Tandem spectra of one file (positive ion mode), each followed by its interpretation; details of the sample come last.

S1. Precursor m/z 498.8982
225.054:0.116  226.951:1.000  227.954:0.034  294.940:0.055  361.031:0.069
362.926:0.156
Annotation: Likely inorganic or metal-containing ion. Retention time: 14.5 min.

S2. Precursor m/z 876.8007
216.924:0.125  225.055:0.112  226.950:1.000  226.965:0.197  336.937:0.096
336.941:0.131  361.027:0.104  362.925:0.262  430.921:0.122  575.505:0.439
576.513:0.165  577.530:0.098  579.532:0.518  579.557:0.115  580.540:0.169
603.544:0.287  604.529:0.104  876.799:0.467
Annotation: Tentative composition C55H106NO6+. Retention time: 15.7 min.

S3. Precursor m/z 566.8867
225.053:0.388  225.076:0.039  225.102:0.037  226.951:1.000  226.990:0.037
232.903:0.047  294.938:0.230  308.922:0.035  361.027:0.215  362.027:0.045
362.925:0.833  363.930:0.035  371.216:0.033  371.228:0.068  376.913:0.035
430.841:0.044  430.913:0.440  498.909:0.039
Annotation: Likely inorganic or metal-containing ion. Retention time: 14.7 min.

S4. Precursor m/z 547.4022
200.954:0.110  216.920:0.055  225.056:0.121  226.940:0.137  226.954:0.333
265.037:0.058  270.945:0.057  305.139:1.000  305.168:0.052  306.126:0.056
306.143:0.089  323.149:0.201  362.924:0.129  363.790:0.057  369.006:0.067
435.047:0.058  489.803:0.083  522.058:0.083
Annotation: Tentative composition C33H55O6+. Class: Benzene and substituted derivatives. Retention time: 14.3 min.
Assigned peaks: 225.056 C14H9O3+; 305.139 C17H21O5+; 323.149 C17H23O6+
Structure candidates for C33H54O6 [M+H]+, most likely first: Tris(2-ethylhexyl)trimellitate, CCCCC(CC)COC(=O)c1ccc(C(=O)OCC(CC)CCCC)c(C(=O)OCC(CC)CCCC)c1 (0.43); trioctyl benzene-1,2,4-tricarboxylate, CCCCCCCCOC(=O)c1ccc(C(=O)OCCCCCCCC)c(C(=O)OCCCCCCCC)c1 (0.16); trioctan-2-yl benzene-1,2,4-tricarboxylate, CCCCCCC(C)OC(=O)c1ccc(C(=O)OC(C)CCCCCC)c(C(=O)OC(C)CCCCCC)c1 (0.04); tris(6-methylheptyl) benzene-1,2,4-tricarboxylate, CC(C)CCCCCOC(=O)c1ccc(C(=O)OCCCCCC(C)C)c(C(=O)OCCCCCC(C)C)c1 (0.03); none of these (0.34)

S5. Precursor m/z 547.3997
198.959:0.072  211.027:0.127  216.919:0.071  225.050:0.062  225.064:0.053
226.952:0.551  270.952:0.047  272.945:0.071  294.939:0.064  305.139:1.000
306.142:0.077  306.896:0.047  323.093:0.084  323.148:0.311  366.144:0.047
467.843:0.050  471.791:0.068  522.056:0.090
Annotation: Tentative composition C33H55O6+. Retention time: 15.2 min.
Assigned peaks: 305.139 C17H21O5+; 323.148 C17H23O6+
Structure candidates for C33H54O6 [M+H]+, most likely first: Tris(2-ethylhexyl)trimellitate, CCCCC(CC)COC(=O)c1ccc(C(=O)OCC(CC)CCCC)c(C(=O)OCC(CC)CCCC)c1 (0.43); trioctyl benzene-1,2,4-tricarboxylate, CCCCCCCCOC(=O)c1ccc(C(=O)OCCCCCCCC)c(C(=O)OCCCCCCCC)c1 (0.06); none of these (0.51)

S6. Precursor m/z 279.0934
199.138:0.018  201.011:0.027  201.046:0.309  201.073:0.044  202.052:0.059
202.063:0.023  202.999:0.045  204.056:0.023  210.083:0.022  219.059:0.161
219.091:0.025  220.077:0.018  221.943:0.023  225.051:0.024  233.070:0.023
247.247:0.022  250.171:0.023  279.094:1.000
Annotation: [M+H]+ of C18H15OP; best candidate, uncertain: Triphenylphosphine oxide, O=P(c1ccccc1)(c1ccccc1)c1ccccc1. Retention time: 16.0 min.
Assigned peaks: 201.046 C12H10OP+; 279.094 C18H16OP+ (precursor)
Structure candidates for C18H15OP [M+H]+, most likely first: Triphenylphosphine oxide, O=P(c1ccccc1)(c1ccccc1)c1ccccc1 (0.58); none of these (0.42)

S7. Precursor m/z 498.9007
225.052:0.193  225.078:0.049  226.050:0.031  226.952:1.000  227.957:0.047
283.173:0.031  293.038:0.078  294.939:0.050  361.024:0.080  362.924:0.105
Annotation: Likely inorganic or metal-containing ion. Retention time: 16.0 min.

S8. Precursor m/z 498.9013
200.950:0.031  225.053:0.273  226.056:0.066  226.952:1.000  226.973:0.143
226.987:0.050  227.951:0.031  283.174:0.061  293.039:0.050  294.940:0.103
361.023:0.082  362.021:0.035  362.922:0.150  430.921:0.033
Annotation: Likely inorganic or metal-containing ion. Retention time: 15.5 min.

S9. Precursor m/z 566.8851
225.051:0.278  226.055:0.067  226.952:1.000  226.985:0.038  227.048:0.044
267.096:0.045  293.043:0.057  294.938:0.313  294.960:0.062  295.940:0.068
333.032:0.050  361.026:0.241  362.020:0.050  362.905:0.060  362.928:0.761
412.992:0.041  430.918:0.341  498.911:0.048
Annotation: Likely inorganic or metal-containing ion. Retention time: 15.7 min.

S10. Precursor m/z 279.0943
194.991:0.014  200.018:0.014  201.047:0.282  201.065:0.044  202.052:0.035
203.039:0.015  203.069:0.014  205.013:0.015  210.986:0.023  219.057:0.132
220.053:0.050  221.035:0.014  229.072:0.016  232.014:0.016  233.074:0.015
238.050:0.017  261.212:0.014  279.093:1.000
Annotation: [M+H]+ of C18H15OP, probably Triphenylphosphine oxide, O=P(c1ccccc1)(c1ccccc1)c1ccccc1. Retention time: 15.0 min.
Assigned peaks: 201.047 C12H10OP+; 279.093 C18H16OP+ (precursor)
Structure candidates for C18H15OP [M+H]+, most likely first: Triphenylphosphine oxide, O=P(c1ccccc1)(c1ccccc1)c1ccccc1 (0.71); none of these (0.29)

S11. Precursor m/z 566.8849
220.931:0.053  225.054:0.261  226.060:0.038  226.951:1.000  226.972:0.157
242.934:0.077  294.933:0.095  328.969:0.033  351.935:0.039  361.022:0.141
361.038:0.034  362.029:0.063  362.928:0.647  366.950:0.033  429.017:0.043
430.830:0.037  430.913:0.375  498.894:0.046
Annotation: Likely inorganic or metal-containing ion. Retention time: 13.8 min.

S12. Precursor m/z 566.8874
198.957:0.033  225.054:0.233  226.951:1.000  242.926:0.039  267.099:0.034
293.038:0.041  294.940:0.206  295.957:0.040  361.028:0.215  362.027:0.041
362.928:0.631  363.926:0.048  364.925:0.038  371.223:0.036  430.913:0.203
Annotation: Likely inorganic or metal-containing ion. Retention time: 15.2 min.

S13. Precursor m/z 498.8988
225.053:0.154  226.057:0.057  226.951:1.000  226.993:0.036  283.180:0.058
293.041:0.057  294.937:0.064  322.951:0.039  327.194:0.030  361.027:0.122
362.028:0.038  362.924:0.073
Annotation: Likely inorganic or metal-containing ion. Retention time: 14.0 min.

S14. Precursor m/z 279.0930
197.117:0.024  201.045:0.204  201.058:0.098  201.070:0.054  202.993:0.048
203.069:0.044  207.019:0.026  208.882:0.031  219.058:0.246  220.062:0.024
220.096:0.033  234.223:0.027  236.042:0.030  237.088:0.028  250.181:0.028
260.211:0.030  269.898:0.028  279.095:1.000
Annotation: Losses from the precursor: C6H6 to 201.045. Formula candidates: C12H15N4O2S+ (52% of fragment height). Retention time: 14.0 min.

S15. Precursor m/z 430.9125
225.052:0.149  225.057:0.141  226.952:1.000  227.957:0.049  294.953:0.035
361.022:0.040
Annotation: Likely inorganic or metal-containing ion. Retention time: 13.9 min.
